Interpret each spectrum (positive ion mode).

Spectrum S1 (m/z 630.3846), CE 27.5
71.050 (999, C4H7O+), 335.257 (724), 173.081 (609, C8H13O4+), 67.055 (556, C5H7+), 95.086 (477, C7H11+), 81.070 (457, C6H9+), 99.044 (429, C5H7O2+), 93.070 (426, C7H9+), 79.055 (320, C6H7+), 433.295 (260, C26H41O5+), 57.034 (243, C3H5O+), 107.086 (222, C8H11+), 91.054 (176, C7H7+), 121.101 (158, C9H13+), 119.085 (153, C9H11+), 55.055 (147, C4H7+), 261.221 (124, C18H29O+), 109.101 (122, C8H13+), 105.070 (118, C8H9+), 129.055 (112, C6H9O3+), 135.117 (108, C10H15+), 69.070 (103, C5H9+)
Annotation: Best ion formula, uncertain: C32H56NO11+.

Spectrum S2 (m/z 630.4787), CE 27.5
89.060 (999, C4H9O2+), 57.071 (522, C4H9+), 133.086 (371, C6H13O3+), 71.086 (317, C5H11+), 85.102 (233, C6H13+), 613.451 (184, C31H65O11+ (NH3 lost)), 177.112 (169, C8H17O4+), 73.065 (108, C4H9O+), 630.472 (107, C31H68NO11+ (precursor)), 87.044 (102, C4H7O2+), 287.259 (81, C17H35O3+), 67.055 (76, C5H7+), 117.091 (68, C6H13O2+), 243.231 (68, C15H31O2+), 55.055 (43, C4H7+), 107.070 (42, C4H11O3+)
Annotation: Tentatively CCCCCCCCCCCOCCOCCOCCOCCOCCOCCOCCOCCOCCOCCO or a related isomer (C31H64O11, [M+NH4]+). Likely class: Organooxygen compounds.
Candidates for C31H64O11 [M+NH4]+, with the chance of each: CCCCCCCCCCCOCCOCCOCCOCCOCCOCCOCCOCCOCCOCCO (0.59); none of these (0.41)

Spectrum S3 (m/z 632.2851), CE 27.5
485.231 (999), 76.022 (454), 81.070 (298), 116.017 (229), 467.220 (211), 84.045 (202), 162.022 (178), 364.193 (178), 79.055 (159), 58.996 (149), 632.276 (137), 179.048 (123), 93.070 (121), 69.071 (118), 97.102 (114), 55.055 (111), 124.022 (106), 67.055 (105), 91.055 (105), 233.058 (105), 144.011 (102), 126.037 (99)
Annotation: Small ions: 97.102 C7H13+, 93.070 C7H9+, 91.055 C7H7+, 84.045 C4H6NO+, 81.070 C6H9+, 79.055 C6H7+.

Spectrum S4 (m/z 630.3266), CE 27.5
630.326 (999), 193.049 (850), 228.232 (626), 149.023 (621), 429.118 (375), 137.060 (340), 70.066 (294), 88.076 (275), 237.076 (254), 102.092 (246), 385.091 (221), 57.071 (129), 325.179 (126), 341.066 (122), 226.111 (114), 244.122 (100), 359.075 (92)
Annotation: Tentative formulas, best first: C34H48NO10+ 0.46. Small ions: 102.092 C5H12NO+, 88.076 C4H10NO+.

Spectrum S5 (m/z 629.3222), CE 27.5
629.321 (999, C37H45N2O7+ (precursor)), 209.132 (665, C16H17+), 216.102 (630, C13H14NO2+), 302.175 (595, C18H24NO3+), 179.085 (567, C14H11+), 270.149 (451, C17H20NO2+), 79.055 (306, C6H7+), 194.109 (305, C15H14+•), 242.081 (286, C14H12NO3+), 143.086 (214, C11H11+), 67.055 (167, C5H7+), 252.138 (157, C17H18NO+), 165.070 (138, C13H9+), 155.086 (126, C12H11+), 117.070 (112, C9H9+), 181.101 (109, C14H13+), 129.070 (99, C10H9+), 128.062 (95, C10H8+•), 131.086 (91, C10H11+), 166.078 (84, C13H10+•), 91.055 (76, C7H7+), 192.093 (76, C15H12+•)
Annotation: Tentatively COC1CCC2(CC1)NC(=O)C(c1cc(C)ccc1C)=C2OC(=O)OC1=C(c2cc(C)ccc2C)C(=O)NC12CCC(OC)CC2 (C37H44N2O7, [M+H]+).
Candidates for C37H44N2O7 [M+H]+, with the chance of each: COC1CCC2(CC1)NC(=O)C(c1cc(C)ccc1C)=C2OC(=O)OC1=C(c2cc(C)ccc2C)C(=O)NC12CCC(OC)CC2 (0.66); none of these (0.34)

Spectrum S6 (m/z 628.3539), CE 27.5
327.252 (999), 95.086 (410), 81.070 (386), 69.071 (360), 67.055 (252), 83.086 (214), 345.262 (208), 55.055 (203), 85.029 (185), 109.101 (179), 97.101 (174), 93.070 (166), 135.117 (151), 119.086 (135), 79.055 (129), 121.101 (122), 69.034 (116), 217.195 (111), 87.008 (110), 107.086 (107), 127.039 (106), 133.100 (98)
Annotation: Tentative formulas, best first: C28H54NO14+ 0.57. Top candidate: [M+NH4]+ of C28H50O14. Assuming C28H54NO14+: fragment formulas: 327.252 C19H35O4+, 217.195 C16H25+, 135.117 C10H15+, 133.100 C10H13+, 127.039 C6H7O3+, 121.101 C9H13+, 119.086 C9H11+, 109.101 C8H13+, 107.086 C8H11+, 97.101 C7H13+, 95.086 C7H11+, 93.070 C7H9+, 87.008 C3H3O3+, 85.029 C4H5O2+, 83.086 C6H11+, 81.070 C6H9+, 79.055 C6H7+, 69.071 C5H9+, 69.034 C4H5O+, 67.055 C5H7+, 55.055 C4H7+.

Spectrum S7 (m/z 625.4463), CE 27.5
67.055 (999, C5H7+), 81.070 (751, C6H9+), 105.070 (750, C8H9+), 79.055 (654, C6H7+), 95.086 (641, C7H11+), 91.055 (622, C7H7+), 93.070 (576, C7H9+), 607.433 (518), 55.055 (499, C4H7+), 625.444 (475, C39H61O6+ (precursor)), 133.101 (466, C10H13+), 69.071 (450, C5H9+), 119.086 (435, C9H11+), 107.086 (430, C8H11+), 117.070 (383, C9H9+), 131.086 (360, C10H11+), 145.101 (337, C11H13+), 157.101 (326, C12H13+), 143.085 (320, C11H11+), 129.070 (260, C10H9+), 169.101 (249, C13H13+), 183.117 (239, C14H15+)
Annotation: Best ion formula, uncertain: C39H61O6+.

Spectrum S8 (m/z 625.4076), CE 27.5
625.406 (999, C36H58NaO7+ (precursor)), 333.204 (26, C18H30NaO4+), 67.055 (25, C5H7+), 91.055 (24, C7H7+), 69.071 (23, C5H9+), 79.055 (23, C6H7+), 95.086 (20, C7H11+), 105.071 (18, C8H9+), 55.055 (17, C4H7+), 93.070 (16, C7H9+), 145.101 (16, C11H13+), 107.086 (15, C8H11+), 81.070 (14, C6H9+), 348.232 (14), 558.260 (14), 57.070 (13, C4H9+), 81.034 (13, C5H5O+), 119.086 (13, C9H11+), 121.986 (13), 315.194 (13, C18H28NaO3+), 242.762 (12)
Annotation: Best ion formula, uncertain: C36H58NaO7+.

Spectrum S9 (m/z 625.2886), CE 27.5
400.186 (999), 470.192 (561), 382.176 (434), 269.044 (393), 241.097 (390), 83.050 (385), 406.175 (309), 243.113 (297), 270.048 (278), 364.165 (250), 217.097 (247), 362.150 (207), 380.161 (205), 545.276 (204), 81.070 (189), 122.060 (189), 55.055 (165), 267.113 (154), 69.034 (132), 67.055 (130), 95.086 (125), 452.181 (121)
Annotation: Small ions: 122.060 C7H8NO+, 95.086 C7H11+, 83.050 C5H7O+, 81.070 C6H9+.

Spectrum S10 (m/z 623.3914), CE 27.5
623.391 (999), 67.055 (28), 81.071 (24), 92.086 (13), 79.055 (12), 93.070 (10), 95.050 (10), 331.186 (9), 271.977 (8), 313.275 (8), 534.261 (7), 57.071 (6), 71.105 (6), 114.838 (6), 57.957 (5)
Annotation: Small ions: 95.050 C6H7O+, 93.070 C7H9+, 79.055 C6H7+.

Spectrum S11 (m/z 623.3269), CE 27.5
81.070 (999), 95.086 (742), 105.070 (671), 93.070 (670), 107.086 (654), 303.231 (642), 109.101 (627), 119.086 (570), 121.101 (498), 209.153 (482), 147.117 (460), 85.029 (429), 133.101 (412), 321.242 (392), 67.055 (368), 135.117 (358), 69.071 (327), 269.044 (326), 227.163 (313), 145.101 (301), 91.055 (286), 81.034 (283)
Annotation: Tentative formulas, best first: C29H51O14+ 0.79. Top candidate: [M+H]+ of C29H50O14. Assuming C29H51O14+: peaks explained: 321.242 C20H33O3+, 303.231 C20H31O2+, 269.044 C15H9O5+, 209.153 C13H21O2+, 147.117 C11H15+, 145.101 C11H13+, 135.117 C10H15+, 133.101 C10H13+, 121.101 C9H13+, 119.086 C9H11+, 109.101 C8H13+, 107.086 C8H11+, 105.070 C8H9+, 95.086 C7H11+, 93.070 C7H9+, 91.055 C7H7+, 85.029 C4H5O2+, 81.070 C6H9+, 81.034 C5H5O+, 69.071 C5H9+, 67.055 C5H7+.

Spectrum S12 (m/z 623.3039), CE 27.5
623.303 (999, C30H48NaO12+ (precursor)), 79.055 (131, C6H7+), 425.175 (127), 93.070 (114, C7H9+), 107.086 (99, C8H11+), 439.194 (94, C20H32NaO9+), 97.029 (78, C5H5O2+), 61.029 (76, C2H5O2+), 67.055 (76, C5H7+), 69.034 (74, C4H5O+), 105.070 (72, C8H9+), 121.102 (71, C9H13+), 81.071 (68, C6H9+), 85.029 (68, C4H5O2+), 95.086 (68, C7H11+), 109.101 (68, C8H13+), 135.117 (64, C10H15+), 91.055 (63, C7H7+), 81.034 (37, C5H5O+), 73.029 (35, C3H5O2+), 131.085 (31, C10H11+), 91.039 (28, C3H7O3+)
Annotation: Best ion formula, uncertain: C30H48NaO12+.

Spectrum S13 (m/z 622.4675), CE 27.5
81.070 (999, C6H9+), 67.055 (663, C5H7+), 55.055 (623, C4H7+), 79.055 (605, C6H7+), 93.070 (542, C7H9+), 291.194 (537), 95.049 (498, C6H7O+), 91.054 (450, C7H7+), 119.086 (438, C9H11+), 105.070 (413, C8H9+), 83.086 (399, C6H11+), 95.086 (378, C7H11+), 293.211 (345, C18H29O3+), 97.101 (310, C7H13+), 107.086 (263, C8H11+), 145.101 (256, C11H13+), 125.096 (255, C8H13O+), 69.071 (227, C5H9+), 131.085 (218, C10H11+), 135.117 (211, C10H15+), 117.070 (209, C9H9+), 121.064 (123, C8H9O+)
Annotation: C36H64NO7+; most likely C36H60O7 as [M+NH4]+. No structure assigned.

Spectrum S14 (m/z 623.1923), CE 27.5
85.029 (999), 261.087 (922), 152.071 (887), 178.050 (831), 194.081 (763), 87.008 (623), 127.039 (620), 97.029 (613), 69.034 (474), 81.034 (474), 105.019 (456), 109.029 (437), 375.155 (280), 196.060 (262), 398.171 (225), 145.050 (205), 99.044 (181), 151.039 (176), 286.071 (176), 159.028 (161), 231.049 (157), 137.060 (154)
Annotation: Tentative formulas, best first: C24H35N2O17+ 0.32. Small ions: 152.071 C8H10NO2+, 145.050 C6H9O4+, 127.039 C6H7O3+, 109.029 C6H5O2+, 105.019 C3H5O4+, 99.044 C5H7O2+, 97.029 C5H5O2+, 87.008 C3H3O3+, 85.029 C4H5O2+, 81.034 C5H5O+.

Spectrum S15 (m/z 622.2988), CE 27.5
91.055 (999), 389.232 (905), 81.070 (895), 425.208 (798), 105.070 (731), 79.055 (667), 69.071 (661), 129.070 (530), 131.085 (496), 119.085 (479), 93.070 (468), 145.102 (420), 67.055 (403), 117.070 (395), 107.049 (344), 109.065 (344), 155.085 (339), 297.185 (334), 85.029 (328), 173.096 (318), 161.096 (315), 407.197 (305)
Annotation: Tentative formulas, best first: C33H45NNaO9+ 0.27. Small ions: 145.102 C11H13+, 131.085 C10H11+, 129.070 C10H9+, 119.085 C9H11+, 117.070 C9H9+, 109.065 C7H9O+, 107.049 C7H7O+, 105.070 C8H9+, 93.070 C7H9+, 91.055 C7H7+, 85.029 C4H5O2+, 81.070 C6H9+, 79.055 C6H7+.

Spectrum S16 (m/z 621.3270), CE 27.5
459.273 (999), 441.263 (834, C27H37O5+), 91.055 (626, C7H7+), 81.070 (624, C6H9+), 67.055 (619, C5H7+), 97.102 (579, C7H13+), 79.055 (571, C6H7+), 69.034 (557, C4H5O+), 215.143 (525, C15H19O+), 117.070 (492, C9H9+), 93.070 (482, C7H9+), 55.055 (470, C4H7+), 131.085 (416, C10H11+), 145.101 (363, C11H13+), 105.070 (230, C8H9+), 81.034 (185, C5H5O+), 107.086 (179, C8H11+), 119.085 (177, C9H11+), 85.029 (174, C4H5O2+), 125.096 (164, C8H13O+), 83.086 (162, C6H11+), 109.101 (162, C8H13+)
Annotation: Best ion formula, uncertain: C33H49O11+.

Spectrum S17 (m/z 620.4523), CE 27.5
275.200 (999, C18H27O2+), 293.211 (608, C18H29O3+), 55.055 (519, C4H7+), 81.070 (491, C6H9+), 91.055 (476, C7H7+), 119.085 (444, C9H11+), 105.070 (435, C8H9+), 79.055 (415, C6H7+), 83.086 (372, C6H11+), 93.070 (358, C7H9+), 107.086 (333, C8H11+), 67.055 (327, C5H7+), 149.096 (297, C10H13O+), 145.101 (270, C11H13+), 95.050 (266, C6H7O+), 81.034 (253, C5H5O+), 133.101 (251, C10H13+), 107.050 (242, C7H7O+), 163.111 (234, C11H15O+), 95.086 (226, C7H11+), 69.070 (220, C5H9+), 97.101 (208, C7H13+)
Annotation: Best ion formula, uncertain: C36H62NO7+.

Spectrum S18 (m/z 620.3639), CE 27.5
127.039 (999, C6H7O3+), 99.044 (910, C5H7O2+), 67.055 (779, C5H7+), 81.070 (733, C6H9+), 81.034 (706, C5H5O+), 93.070 (692, C7H9+), 423.272 (658), 109.029 (590, C6H5O2+), 95.086 (586, C7H11+), 79.055 (556, C6H7+), 69.034 (549, C4H5O+), 97.029 (406, C5H5O2+), 121.101 (341, C9H13+), 105.070 (271, C8H9+), 109.101 (271, C8H13+), 85.029 (270, C4H5O2+), 55.019 (258, C3H3O+), 107.086 (248, C8H11+), 91.055 (245, C7H7+), 261.221 (238, C18H29O+), 55.055 (236, C4H7+), 135.117 (207, C10H15+)
Annotation: Tentatively CCC=CCC=CCC=CCCCCCCCC(=O)OCC1OC(CO)(OC2OC(CO)C(O)C(O)C2O)C(O)C1O or a related isomer (C30H50O12, [M+NH4]+).
Candidates for C30H50O12 [M+NH4]+, with the chance of each: CCC=CCC=CCC=CCCCCCCCC(=O)OCC1OC(CO)(OC2OC(CO)C(O)C(O)C2O)C(O)C1O (0.08); CCC=CCC=CCC=CCCCCCCCC(=O)OCC1OC(OC2(CO)OC(CO)C(O)C2O)C(O)C(O)C1O (0.07); CCC=CCC=CCC=CCCCCCCCC(=O)OCC1(OC2OC(CO)C(O)C(O)C2O)OC(CO)C(O)C1O (0.07); none of these (0.78)

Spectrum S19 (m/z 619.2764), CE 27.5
285.123 (999, C16H17N2O3+), 619.275 (564, C33H39N4O8+ (precursor)), 406.175 (443, C23H24N3O4+), 452.181 (392, C24H26N3O6+), 408.191 (313, C23H26N3O4+), 482.191 (208, C25H28N3O7+), 378.181 (103, C22H24N3O3+), 225.102 (84, C14H13N2O+), 241.133 (84, C15H17N2O+), 226.110 (70), 589.264 (68), 376.129 (56, C21H18N3O4+), 284.115 (49), 391.153 (49)
Annotation: C33H39N4O8+; most likely C33H38N4O8 as [M+H]+. No structure assigned.

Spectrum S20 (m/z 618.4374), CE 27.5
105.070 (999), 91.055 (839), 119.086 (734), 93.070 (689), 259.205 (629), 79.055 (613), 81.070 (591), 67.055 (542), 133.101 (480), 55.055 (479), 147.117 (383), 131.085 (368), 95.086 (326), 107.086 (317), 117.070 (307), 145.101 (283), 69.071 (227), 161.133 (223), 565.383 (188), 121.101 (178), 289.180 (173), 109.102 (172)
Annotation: Tentative formulas, best first: C36H60NO7+ 0.38. Small ions: 161.133 C12H17+, 147.117 C11H15+, 145.101 C11H13+, 133.101 C10H13+, 131.085 C10H11+, 121.101 C9H13+, 119.086 C9H11+, 117.070 C9H9+, 109.102 C8H13+, 107.086 C8H11+, 105.070 C8H9+, 95.086 C7H11+, 93.070 C7H9+, 91.055 C7H7+, 81.070 C6H9+, 79.055 C6H7+.

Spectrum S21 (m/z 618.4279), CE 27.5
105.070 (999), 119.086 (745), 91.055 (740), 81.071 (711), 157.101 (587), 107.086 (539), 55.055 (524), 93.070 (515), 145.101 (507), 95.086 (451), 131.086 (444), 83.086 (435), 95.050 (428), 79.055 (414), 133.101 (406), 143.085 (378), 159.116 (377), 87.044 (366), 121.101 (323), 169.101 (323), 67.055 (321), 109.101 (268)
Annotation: Small ions: 169.101 C13H13+, 157.101 C12H13+, 145.101 C11H13+, 143.085 C11H11+, 133.101 C10H13+, 131.086 C10H11+, 121.101 C9H13+, 119.086 C9H11+, 109.101 C8H13+, 107.086 C8H11+, 105.070 C8H9+, 95.086 C7H11+, 95.050 C6H7O+, 93.070 C7H9+, 91.055 C7H7+, 87.044 C4H7O2+, 83.086 C6H11+, 79.055 C6H7+.

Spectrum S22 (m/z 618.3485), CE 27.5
149.096 (999, C10H13O+), 79.055 (978, C6H7+), 93.070 (853, C7H9+), 255.159 (639, C14H23O4+), 107.086 (558, C8H11+), 67.055 (482, C5H7+), 135.117 (377, C10H15+), 403.248 (328), 121.101 (258, C9H13+), 91.055 (231, C7H7+), 57.034 (211, C3H5O+), 81.070 (190, C6H9+), 55.019 (187, C3H3O+), 223.133 (167, C13H19O3+), 131.085 (160, C10H11+), 105.070 (153, C8H9+), 55.055 (128, C4H7+), 97.065 (118, C6H9O+), 69.070 (107, C5H9+), 145.101 (92, C11H13+), 83.050 (90, C5H7O+), 119.086 (85, C9H11+)
Annotation: C30H52NO12+; most likely C30H48O12 as [M+NH4]+. No structure assigned.

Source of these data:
Species named by the depositors: Alsophila spinulosa
MS platform: Q Exactive
Study: Reference metabolome of Alsophila spinulosa, several tissues, redundant spectra removed
